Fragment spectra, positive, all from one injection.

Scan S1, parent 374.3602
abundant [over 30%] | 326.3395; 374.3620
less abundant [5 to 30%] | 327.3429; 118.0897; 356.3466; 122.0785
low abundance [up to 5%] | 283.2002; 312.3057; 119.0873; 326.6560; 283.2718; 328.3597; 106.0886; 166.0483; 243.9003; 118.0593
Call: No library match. Tentative formulas, best first: C22H48NO3+ 0.66. If right, neutral C22H47NO3, [M+H]+. It comes off at 6.2 min.

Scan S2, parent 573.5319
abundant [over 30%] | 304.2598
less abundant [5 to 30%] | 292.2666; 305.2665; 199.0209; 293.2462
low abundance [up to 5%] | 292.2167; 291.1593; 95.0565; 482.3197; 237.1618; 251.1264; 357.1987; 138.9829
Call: Ion C35H70N2NaO2+, likely [M+Na]+ of C35H70N2O2; structure open. Another ion of the same compound would help confirm this. Estimated probability 0.72. It comes off at 7.3 min.
Peak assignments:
- m/z 304.2598 C18H35NNaO+

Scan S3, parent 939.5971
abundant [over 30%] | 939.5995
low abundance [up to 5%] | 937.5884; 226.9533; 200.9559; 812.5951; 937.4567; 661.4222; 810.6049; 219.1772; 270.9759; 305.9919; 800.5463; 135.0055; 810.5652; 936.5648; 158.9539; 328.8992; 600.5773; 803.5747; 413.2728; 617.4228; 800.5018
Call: Best ion formula, uncertain: C49H89NaO13P+. A better scan would help confirm this. It comes off at 8.6 min.

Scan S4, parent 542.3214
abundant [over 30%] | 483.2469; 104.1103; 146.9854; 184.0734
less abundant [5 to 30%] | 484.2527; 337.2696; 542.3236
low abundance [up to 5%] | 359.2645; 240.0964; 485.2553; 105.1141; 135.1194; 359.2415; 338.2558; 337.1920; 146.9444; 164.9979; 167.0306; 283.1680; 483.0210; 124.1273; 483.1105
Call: Ion C26H50NNaO7P+, likely [M+Na]+ of C26H50NO7P; structure open. Class: Glycerophospholipids. Estimated probability 0.95. It comes off at 5.7 min.
Peak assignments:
- m/z 337.2696 C19H38NaO3+
- m/z 483.2469 C23H41NaO7P+ (loss of C3H9N)
- m/z 542.3236 precursor

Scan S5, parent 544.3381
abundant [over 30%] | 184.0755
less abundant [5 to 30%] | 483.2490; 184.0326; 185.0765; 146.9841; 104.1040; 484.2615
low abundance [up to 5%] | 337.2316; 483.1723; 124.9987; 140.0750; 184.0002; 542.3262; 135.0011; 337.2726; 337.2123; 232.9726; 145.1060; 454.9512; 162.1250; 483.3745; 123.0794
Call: Ion C28H51NO7P+, likely [M+H]+ of C28H50NO7P; structure open. Class: Glycerophospholipids. Estimated probability 0.90. It comes off at 5.7 min.
Peak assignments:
- m/z 146.9841 C4H4O4P+
- m/z 184.0755 C12H10NO+

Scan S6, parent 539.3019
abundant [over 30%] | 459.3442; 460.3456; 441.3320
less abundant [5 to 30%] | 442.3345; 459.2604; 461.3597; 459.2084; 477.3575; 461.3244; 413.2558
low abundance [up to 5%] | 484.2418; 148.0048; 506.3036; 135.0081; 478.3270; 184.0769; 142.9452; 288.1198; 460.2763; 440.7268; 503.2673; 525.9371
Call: Ion C27H48NaO7S+, likely [M+Na]+ of C27H48O7S; structure open. Class: Steroids and steroid derivatives. Estimated probability 0.83. It comes off at 5.4 min.
Peak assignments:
- m/z 441.3320 C27H46NaO3+ (loss of H2O4S)
- m/z 459.3442 C27H48NaO4+ (loss of SO3)
- m/z 461.3244 C26H46NaO5+ (loss of CH2O2S)

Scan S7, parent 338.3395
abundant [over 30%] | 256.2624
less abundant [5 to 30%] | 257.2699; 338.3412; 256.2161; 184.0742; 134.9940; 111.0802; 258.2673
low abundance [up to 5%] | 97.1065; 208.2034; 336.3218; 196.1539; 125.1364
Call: [M+H]+ of C22H43NO; probably N-cyclohexylhexadecanamide, CCCCCCCCCCCCCCCC(=O)NC1CCCCC1 or a near isomer. Estimated probability 0.71. It comes off at 8.1 min.
Peak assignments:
- m/z 111.0802 C7H11O+
- m/z 256.2624 C16H34NO+ (loss of C6H10)
- m/z 338.3412 precursor
Possible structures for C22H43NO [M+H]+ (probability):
- N-cyclohexylhexadecanamide, CCCCCCCCCCCCCCCC(=O)NC1CCCCC1, p=0.71
- other, p=0.29

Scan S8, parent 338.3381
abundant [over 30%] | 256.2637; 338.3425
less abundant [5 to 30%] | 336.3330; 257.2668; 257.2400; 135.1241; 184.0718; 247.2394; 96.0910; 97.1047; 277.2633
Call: [M+H]+ of C22H43NO; probably N-cyclohexylhexadecanamide, CCCCCCCCCCCCCCCC(=O)NC1CCCCC1 or a near isomer. Class: Fatty Acyls. A better scan would help confirm this. Estimated probability 0.70. It comes off at 8.1 min.
Peak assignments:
- m/z 256.2637 C16H34NO+ (loss of C6H10)
- m/z 338.3425 precursor
Possible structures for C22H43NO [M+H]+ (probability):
- N-cyclohexylhexadecanamide, CCCCCCCCCCCCCCCC(=O)NC1CCCCC1, p=0.70
- other, p=0.30

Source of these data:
Source given for the study: animalia
Acquired on: maXis
Preparation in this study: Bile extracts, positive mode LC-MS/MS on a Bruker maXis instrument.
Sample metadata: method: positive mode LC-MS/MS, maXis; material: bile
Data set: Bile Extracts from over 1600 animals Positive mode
Tags: Bile Acids, Animals, Bile Salts
